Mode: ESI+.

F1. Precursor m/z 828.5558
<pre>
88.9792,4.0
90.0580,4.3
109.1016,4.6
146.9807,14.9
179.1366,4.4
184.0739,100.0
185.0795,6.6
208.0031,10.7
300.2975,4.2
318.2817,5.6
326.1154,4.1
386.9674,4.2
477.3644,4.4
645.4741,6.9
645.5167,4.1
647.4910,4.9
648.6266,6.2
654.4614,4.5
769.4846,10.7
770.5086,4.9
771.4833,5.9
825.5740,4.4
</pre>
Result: Probably PC 40:9, C48H78NO8P, as [M+H]+. (p = 0.74). RT 633 s.
Annotated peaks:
770.5086 C45H73NO7P+ (C3H6O lost)
769.4846 C45H70O8P+ (C3H9N lost)
654.4614 C40H65NO4P+
109.1016 C8H13+

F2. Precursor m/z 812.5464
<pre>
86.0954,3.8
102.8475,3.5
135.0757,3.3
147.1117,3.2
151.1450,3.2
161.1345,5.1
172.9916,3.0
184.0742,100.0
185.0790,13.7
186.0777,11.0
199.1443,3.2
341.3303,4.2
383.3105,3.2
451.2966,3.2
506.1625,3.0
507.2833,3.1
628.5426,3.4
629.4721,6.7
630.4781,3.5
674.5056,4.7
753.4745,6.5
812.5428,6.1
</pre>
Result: Probably PS 38:4, C44H78NO10P, as [M+H]+. (p = 0.84). RT 628 s.
Annotated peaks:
812.5428 precursor
753.4745 C41H70O10P+ (C3H9N lost)

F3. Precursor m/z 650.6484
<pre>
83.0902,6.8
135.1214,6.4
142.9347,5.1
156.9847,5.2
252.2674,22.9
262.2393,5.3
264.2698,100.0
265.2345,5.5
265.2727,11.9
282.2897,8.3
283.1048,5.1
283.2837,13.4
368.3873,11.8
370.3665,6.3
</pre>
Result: C42H84NO3+; most likely C42H83NO3 as [M+H]+. No structure assigned. Class: Sphingolipids. (p = 0.90). RT 633 s.
Annotated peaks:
370.3665 C23H48NO2+
368.3873 C24H50NO+
264.2698 C18H34N+
262.2393 C14H32NO3+
252.2674 C17H34N+

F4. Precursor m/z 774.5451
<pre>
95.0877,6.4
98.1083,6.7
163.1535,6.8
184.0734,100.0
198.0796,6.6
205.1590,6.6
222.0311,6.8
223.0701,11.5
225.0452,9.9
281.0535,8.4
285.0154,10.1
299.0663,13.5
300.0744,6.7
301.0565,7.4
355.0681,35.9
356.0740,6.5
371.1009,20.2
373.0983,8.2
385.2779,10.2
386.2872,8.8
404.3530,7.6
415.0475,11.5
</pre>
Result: Tentative composition C45H77NO7P+. (p = 0.56). RT 612 s.
Annotated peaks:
404.3530 C26H46NO2+
385.2779 C28H35N+•
299.0663 C13H16O6P+
285.0154 C11H10O7P+
222.0311 C10H9NO3P+
205.1590 C14H21O+

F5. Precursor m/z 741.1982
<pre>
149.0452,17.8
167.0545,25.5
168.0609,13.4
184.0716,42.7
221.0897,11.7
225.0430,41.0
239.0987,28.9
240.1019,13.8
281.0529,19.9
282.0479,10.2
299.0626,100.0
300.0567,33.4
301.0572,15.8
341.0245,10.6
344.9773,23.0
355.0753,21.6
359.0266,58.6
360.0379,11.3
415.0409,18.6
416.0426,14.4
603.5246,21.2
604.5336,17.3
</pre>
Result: No confident match or formula. RT 614 s.

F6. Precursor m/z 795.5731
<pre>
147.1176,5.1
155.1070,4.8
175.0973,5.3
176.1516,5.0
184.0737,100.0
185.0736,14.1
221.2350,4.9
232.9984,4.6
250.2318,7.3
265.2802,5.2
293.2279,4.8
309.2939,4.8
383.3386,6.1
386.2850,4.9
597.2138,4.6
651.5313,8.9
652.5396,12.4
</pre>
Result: Tentative composition C45H81NO8P+. RT 623 s.

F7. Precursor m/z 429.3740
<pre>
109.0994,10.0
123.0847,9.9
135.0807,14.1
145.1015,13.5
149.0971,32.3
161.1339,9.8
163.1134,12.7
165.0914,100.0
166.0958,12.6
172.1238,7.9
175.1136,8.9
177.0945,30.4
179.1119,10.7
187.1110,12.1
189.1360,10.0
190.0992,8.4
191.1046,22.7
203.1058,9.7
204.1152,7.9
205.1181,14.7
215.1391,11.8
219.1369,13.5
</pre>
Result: Tentative composition C29H49O2+. (p = 0.54). RT 622 s.
Annotated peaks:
219.1369 C14H19O2+
203.1058 C13H15O2+
187.1110 C13H15O+
165.0914 C10H13O2+
149.0971 C10H13O+
145.1015 C11H13+
135.0807 C9H11O+

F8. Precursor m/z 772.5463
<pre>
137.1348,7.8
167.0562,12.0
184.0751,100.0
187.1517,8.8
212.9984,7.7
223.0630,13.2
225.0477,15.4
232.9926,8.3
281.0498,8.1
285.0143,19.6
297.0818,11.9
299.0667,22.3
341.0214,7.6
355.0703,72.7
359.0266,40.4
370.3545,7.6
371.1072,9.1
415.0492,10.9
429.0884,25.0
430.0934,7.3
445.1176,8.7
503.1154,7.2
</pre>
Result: A weak lead: PC 34:3;O, C42H78NO9P, [M+H]+. RT 613 s.

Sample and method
Sample origin: Mus musculus
MS platform: maXis
Study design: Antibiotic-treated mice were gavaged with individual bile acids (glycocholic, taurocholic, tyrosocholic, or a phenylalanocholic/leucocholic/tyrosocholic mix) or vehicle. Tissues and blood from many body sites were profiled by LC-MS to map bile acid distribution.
Treatment: gavage of Glycocholic acid
Material: blood
Extract: methanol-water (7:3)
Health: healthy
Background: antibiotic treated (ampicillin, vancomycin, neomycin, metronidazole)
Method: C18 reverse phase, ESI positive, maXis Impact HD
Project: Antibiotic Mice All Tissue
Repository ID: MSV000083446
